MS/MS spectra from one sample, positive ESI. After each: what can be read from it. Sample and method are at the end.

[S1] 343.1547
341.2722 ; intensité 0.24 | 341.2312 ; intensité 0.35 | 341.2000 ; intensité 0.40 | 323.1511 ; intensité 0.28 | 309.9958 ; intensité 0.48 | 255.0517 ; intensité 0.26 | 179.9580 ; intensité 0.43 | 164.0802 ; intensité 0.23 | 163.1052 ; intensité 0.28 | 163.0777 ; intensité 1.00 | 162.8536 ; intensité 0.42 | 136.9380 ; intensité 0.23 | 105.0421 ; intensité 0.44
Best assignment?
Ion formula C20H23O5+; adduct and structure open. A better scan would help confirm this. Much of the strong signal is not assigned to this ion. Elutes at 163 s.

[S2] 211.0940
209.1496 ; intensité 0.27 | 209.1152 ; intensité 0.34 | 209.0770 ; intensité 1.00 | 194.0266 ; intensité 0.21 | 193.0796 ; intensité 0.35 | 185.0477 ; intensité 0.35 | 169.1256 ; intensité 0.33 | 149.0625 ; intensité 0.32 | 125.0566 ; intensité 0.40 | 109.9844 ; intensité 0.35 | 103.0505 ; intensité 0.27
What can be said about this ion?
Tentative composition C9H16NaO4+. This ion alone may not settle the call. Elutes at 184 s.

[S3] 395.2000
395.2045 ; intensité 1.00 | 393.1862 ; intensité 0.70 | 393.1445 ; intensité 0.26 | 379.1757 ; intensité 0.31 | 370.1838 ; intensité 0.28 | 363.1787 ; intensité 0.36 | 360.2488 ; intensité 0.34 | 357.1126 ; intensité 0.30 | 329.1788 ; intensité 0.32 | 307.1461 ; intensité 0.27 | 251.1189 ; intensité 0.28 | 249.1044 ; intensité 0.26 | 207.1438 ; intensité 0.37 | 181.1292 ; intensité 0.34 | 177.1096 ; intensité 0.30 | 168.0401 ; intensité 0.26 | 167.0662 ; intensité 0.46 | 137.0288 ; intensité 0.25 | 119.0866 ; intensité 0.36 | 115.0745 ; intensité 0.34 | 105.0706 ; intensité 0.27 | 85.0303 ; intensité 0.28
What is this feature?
Tentative composition C19H32NaO7+. This ion alone may not settle the call. Elutes at 216 s.

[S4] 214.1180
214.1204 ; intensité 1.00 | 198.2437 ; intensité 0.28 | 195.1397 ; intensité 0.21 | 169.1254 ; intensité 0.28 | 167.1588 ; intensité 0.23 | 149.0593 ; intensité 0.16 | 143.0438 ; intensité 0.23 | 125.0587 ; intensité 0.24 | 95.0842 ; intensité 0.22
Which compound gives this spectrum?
Tentative composition C12H17NNaO+. This ion alone may not settle the call. Much of the strong signal is not assigned to this ion. Elutes at 281 s.

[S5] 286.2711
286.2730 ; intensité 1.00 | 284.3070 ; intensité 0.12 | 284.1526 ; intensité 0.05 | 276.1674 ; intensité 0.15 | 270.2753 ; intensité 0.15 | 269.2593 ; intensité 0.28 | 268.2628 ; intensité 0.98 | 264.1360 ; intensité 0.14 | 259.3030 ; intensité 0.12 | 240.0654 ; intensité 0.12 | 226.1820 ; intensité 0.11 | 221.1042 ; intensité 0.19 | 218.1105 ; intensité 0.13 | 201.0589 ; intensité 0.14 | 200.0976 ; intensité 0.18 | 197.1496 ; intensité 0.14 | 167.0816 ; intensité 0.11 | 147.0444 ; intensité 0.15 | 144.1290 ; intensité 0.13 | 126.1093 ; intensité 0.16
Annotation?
Ion formula C17H36NO2+; adduct and structure open. A better scan would help confirm this. Elutes at 327 s.

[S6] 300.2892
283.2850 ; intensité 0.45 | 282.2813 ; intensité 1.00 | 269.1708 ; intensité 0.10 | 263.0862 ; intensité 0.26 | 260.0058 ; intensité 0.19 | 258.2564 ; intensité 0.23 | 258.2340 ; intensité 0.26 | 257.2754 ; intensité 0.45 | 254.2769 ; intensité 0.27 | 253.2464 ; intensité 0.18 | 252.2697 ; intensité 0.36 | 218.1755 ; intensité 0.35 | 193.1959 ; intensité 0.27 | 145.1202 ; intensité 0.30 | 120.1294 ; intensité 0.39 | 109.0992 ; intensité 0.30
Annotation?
Ion formula C18H38NO2+; adduct and structure open. Much of the strong signal is not assigned to this ion. Elutes at 349 s.

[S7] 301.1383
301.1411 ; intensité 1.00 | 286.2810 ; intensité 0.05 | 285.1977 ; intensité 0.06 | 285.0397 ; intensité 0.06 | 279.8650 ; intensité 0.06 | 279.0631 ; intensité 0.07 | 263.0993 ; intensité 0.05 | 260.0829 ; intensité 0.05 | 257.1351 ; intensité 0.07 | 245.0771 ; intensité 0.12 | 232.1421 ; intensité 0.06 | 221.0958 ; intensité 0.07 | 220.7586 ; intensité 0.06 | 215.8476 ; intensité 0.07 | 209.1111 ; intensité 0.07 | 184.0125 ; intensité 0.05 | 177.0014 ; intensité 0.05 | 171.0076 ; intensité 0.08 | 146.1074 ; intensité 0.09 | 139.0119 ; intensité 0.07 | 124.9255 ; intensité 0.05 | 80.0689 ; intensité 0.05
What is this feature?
Tentative composition C16H22NaO4+. This ion alone may not settle the call. Elutes at 401 s.

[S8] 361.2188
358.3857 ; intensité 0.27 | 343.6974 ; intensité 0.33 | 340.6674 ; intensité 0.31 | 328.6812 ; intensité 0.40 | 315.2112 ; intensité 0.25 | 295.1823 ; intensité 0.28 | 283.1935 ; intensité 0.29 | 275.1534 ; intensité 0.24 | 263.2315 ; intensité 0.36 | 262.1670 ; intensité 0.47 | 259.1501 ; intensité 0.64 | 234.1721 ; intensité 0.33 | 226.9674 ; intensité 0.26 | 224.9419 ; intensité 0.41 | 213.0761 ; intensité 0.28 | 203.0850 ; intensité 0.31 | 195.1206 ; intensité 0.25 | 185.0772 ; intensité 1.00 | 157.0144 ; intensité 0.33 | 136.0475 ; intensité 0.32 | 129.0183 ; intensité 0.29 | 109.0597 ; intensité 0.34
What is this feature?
Tentative composition C18H33O7+. Much of the strong signal is not assigned to this ion. Elutes at 405 s.

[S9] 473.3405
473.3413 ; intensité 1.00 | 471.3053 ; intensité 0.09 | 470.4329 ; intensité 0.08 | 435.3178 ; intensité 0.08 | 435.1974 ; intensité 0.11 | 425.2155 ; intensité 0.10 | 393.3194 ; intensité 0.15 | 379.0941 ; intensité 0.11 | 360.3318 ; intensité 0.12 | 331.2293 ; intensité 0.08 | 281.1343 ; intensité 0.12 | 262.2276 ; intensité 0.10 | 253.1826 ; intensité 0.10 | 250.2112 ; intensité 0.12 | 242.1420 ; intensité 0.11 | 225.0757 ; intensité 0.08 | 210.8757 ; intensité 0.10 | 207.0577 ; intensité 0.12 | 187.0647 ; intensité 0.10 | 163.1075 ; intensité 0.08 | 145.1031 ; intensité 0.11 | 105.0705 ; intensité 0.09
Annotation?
Tentative composition C24H50NaO7+. This ion alone may not settle the call. Elutes at 426 s.

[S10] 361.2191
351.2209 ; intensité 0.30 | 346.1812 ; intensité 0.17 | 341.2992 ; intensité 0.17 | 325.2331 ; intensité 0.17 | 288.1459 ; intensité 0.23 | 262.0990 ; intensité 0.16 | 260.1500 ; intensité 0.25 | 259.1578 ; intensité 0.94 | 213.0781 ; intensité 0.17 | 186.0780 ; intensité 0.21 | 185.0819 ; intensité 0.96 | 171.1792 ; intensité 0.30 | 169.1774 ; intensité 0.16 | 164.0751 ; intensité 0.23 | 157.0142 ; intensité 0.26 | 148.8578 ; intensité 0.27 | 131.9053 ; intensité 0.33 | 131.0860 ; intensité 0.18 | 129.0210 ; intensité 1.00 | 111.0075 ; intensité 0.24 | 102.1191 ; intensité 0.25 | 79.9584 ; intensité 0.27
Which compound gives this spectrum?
Tentative composition C18H33O7+. Much of the strong signal is not assigned to this ion. Elutes at 434 s.

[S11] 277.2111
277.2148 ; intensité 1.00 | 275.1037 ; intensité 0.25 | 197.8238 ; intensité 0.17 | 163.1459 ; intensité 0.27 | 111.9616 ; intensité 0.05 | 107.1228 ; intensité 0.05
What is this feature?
Tentative composition C16H30NaO2+. This ion alone may not settle the call. Elutes at 453 s.

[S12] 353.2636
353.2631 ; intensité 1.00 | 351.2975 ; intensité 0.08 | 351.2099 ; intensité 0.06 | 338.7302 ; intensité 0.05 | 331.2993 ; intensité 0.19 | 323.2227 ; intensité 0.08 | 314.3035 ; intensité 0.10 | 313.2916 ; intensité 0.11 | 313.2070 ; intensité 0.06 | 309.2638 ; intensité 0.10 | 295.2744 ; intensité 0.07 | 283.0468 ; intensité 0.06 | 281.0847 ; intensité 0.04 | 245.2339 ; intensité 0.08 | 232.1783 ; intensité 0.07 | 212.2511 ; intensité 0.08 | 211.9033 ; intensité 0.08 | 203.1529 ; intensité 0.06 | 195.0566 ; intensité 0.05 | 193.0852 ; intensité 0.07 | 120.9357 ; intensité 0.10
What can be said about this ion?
Tentative composition C19H38NaO4+. This ion alone may not settle the call. Elutes at 457 s.

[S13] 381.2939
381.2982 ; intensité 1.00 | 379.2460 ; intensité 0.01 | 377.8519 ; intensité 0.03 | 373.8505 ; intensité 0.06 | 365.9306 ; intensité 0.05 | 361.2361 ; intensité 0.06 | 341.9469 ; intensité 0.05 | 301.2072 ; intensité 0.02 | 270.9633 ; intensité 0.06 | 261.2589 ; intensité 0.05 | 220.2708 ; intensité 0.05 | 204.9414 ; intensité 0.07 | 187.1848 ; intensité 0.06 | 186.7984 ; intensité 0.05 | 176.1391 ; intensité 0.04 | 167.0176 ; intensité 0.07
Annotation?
Tentative composition C21H42NaO4+. This ion alone may not settle the call. Elutes at 493 s.

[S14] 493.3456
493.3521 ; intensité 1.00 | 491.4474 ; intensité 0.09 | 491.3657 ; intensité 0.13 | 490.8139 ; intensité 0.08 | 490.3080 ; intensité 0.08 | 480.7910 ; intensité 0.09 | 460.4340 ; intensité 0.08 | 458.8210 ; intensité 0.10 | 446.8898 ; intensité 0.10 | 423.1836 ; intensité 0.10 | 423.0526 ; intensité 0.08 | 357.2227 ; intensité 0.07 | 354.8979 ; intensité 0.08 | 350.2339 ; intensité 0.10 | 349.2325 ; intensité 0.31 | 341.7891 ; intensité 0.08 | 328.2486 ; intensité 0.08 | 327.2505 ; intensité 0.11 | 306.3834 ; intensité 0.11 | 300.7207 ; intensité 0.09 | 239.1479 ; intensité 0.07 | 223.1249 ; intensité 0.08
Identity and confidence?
Tentative composition C27H50NaO6+. This ion alone may not settle the call. Elutes at 566 s.

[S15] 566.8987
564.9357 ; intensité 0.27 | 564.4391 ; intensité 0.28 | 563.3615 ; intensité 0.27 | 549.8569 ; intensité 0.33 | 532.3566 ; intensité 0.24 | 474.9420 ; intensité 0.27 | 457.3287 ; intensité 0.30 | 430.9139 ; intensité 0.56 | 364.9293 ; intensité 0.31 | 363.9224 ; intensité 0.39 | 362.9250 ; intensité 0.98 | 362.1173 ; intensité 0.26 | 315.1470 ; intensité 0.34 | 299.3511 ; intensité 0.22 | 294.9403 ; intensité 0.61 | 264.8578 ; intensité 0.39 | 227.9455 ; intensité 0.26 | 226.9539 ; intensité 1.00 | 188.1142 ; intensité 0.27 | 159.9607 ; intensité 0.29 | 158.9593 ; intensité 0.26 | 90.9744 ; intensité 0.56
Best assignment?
Likely inorganic or metal-containing ion. Estimated probability 0.65. Elutes at 569 s.

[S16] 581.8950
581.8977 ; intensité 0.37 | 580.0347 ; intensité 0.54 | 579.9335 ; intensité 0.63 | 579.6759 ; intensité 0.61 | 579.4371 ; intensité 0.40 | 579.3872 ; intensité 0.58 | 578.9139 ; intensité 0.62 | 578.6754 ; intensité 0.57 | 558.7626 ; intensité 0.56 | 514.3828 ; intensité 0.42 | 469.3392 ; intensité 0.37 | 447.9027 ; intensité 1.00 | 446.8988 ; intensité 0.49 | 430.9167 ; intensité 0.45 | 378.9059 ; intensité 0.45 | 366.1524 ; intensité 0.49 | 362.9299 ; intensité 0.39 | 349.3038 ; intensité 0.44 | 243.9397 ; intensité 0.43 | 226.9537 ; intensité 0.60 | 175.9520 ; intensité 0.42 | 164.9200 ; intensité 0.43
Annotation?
Likely inorganic or metal-containing ion. Estimated probability 0.65. Elutes at 582 s.

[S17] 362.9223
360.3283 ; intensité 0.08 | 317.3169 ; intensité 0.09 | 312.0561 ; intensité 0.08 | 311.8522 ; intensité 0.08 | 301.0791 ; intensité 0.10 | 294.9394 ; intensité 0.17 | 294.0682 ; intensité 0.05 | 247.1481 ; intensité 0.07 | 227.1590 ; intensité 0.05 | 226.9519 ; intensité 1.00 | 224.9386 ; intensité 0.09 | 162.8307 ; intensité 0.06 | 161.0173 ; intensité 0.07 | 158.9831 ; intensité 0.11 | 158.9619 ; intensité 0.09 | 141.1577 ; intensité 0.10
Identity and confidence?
Likely inorganic or metal-containing ion. A better scan would help confirm this. Estimated probability 0.74. Elutes at 583 s.

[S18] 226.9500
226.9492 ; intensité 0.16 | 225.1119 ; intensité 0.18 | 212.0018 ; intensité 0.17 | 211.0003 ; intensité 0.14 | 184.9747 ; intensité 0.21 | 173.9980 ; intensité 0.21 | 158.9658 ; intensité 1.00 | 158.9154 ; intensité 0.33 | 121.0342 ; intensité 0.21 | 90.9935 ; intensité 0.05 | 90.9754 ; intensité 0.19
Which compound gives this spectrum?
Likely inorganic or metal-containing ion. A better scan would help confirm this. Estimated probability 0.74. Elutes at 594 s.

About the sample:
Sample origin: Homo sapiens
MS platform: maXis
Material: skin swab
Extract: ethanol-water (1:1)
Method: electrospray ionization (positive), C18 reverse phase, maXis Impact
Clinical group: healthy
Project: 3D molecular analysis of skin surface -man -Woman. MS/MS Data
